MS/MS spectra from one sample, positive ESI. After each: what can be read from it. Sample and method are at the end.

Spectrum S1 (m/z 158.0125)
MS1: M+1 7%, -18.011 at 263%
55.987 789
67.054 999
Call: Reads as inorganic or metal-containing ion. This scan alone may not settle the call. RT = 13.1 min Energy setting: 35.

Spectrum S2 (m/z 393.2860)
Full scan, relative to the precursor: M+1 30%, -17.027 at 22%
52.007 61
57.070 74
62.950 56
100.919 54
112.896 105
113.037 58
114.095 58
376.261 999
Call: Tentatively CC(C)(C)C(=O)Nc1cc(NC(=O)C(C)(C)C)cc(NC(=O)C(C)(C)C)c1 or a related isomer (C21H33N3O3, [M+NH4]+). Likely class: Benzene and substituted derivatives. RT = 13.2 min Energy setting: 35.
Peaks:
376.261: C21H34N3O3+ loss of NH3
57.070: C4H9+
Ranked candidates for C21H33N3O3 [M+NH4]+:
0.42 CC(C)(C)C(=O)Nc1cc(NC(=O)C(C)(C)C)cc(NC(=O)C(C)(C)C)c1
0.58 none of these

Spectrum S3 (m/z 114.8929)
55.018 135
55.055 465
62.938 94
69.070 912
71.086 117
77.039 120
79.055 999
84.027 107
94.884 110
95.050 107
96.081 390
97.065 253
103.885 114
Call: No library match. No confident formula. The spectrum may be mixed. RT = 13.2 min Energy setting: 35.

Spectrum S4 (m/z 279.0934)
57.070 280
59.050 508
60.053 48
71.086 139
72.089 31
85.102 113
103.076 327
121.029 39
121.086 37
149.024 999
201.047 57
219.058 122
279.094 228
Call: Best ion formula, uncertain: C18H16OP+. Much of the strong signal is not assigned to this ion. The spectrum may be mixed. RT = 13.1 min Energy setting: 35.

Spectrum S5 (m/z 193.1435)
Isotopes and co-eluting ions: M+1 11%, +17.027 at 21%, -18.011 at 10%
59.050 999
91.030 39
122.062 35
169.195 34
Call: Likely formula C9H20O4 ([M+H]+, ion C9H21O4+). RT = 13.1 min Energy setting: 35.
Peaks:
59.050: C3H7O+ loss of C6H14O3

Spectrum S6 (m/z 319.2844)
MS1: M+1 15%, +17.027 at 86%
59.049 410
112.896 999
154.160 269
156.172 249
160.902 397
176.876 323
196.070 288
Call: Best ion formula, uncertain: C18H39O4+. Another ion of the same compound would help confirm this. Much of the strong signal is not assigned to this ion. RT = 13.2 min Energy setting: 35.

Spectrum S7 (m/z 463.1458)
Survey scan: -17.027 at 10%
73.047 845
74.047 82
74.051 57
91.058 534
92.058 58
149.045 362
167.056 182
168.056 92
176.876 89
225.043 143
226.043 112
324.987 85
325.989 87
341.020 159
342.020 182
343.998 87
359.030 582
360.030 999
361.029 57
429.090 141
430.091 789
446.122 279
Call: Reads as siloxane background ion. RT = 13.1 min Energy setting: 35.

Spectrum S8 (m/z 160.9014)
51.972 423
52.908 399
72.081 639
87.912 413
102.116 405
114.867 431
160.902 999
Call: Reads as inorganic or metal-containing ion. RT = 13.2 min Energy setting: 35.

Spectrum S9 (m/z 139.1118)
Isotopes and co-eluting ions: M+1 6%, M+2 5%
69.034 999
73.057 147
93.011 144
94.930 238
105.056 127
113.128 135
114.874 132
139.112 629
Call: Likely formula C9H14O ([M+H]+, ion C9H15O+). RT = 13.1 min Energy setting: 35.
Peaks:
139.112: C9H15O+ precursor
69.034: C4H5O+ loss of C5H10

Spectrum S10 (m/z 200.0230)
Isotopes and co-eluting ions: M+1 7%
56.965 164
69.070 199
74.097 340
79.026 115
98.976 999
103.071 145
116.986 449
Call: Reads as inorganic or metal-containing ion. RT = 13.2 min Energy setting: 35.

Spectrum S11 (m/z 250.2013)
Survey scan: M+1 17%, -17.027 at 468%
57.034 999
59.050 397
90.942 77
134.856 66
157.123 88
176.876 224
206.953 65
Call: Best ion formula, uncertain: C12H28NO4+. RT = 13.1 min Energy setting: 35.
Peaks:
157.123: C9H17O2+ loss of C3H11NO2
59.050: C3H7O+ loss of C9H21NO3
57.034: C3H5O+ loss of C9H23NO3
Ranked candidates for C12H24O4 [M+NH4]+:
0.31 C=CCOCC(C)OCC(C)OCC(C)O
0.05 2-[2-(2-prop-2-enoxypropoxy)propoxy]propan-1-ol, C=CCOC(C)COC(C)COC(C)CO
0.64 none of these

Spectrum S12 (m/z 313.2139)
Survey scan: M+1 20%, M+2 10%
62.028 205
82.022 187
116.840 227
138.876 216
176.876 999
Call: Ion formula C16H34KO3+; adduct and structure open. Another ion of the same compound would help confirm this. Much of the strong signal is not assigned to this ion. RT = 13.2 min Energy setting: 35.

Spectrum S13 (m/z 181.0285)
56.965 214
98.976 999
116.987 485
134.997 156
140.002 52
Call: Reads as inorganic or metal-containing ion. RT = 13.1 min Energy setting: 35.

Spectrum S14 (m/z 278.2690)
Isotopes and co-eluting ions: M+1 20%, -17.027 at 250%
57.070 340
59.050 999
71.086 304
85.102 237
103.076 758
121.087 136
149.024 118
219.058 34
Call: Tentatively 1-[2-(2-methoxyethoxy)ethoxy]decane, CCCCCCCCCCOCCOCCOC or a related isomer (C15H32O3, [M+NH4]+). Likely class: Organooxygen compounds. RT = 13.1 min Energy setting: 35.
Peaks:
121.087: C5H13O3+ loss of C10H23N
103.076: C5H11O2+ loss of C10H25NO
85.102: C6H13+ loss of C9H23NO3
71.086: C5H11+
59.050: C3H7O+
57.070: C4H9+
Ranked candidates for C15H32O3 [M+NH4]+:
0.52 1-[2-(2-methoxyethoxy)ethoxy]decane, CCCCCCCCCCOCCOCCOC
0.04 2-(1-decoxypropan-2-yloxy)ethanol, CCCCCCCCCCOCC(C)OCCO
0.44 none of these

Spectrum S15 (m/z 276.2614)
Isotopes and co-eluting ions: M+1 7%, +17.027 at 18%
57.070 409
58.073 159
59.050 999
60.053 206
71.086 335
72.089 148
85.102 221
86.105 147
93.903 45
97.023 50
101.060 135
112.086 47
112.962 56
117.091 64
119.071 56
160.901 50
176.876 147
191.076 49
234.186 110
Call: Likely formula C16H34O3 ([M+H]+, ion C16H35O3+). The selected precursor is its M+1 isotope peak. RT = 13.1 min Energy setting: 35.

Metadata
Sample origin: Vibrio cholerae
Acquired on: Thermo Fusion Orbitrap
Material: bacterial cells
Method: hilic pos
Strain: N16961 background
Sample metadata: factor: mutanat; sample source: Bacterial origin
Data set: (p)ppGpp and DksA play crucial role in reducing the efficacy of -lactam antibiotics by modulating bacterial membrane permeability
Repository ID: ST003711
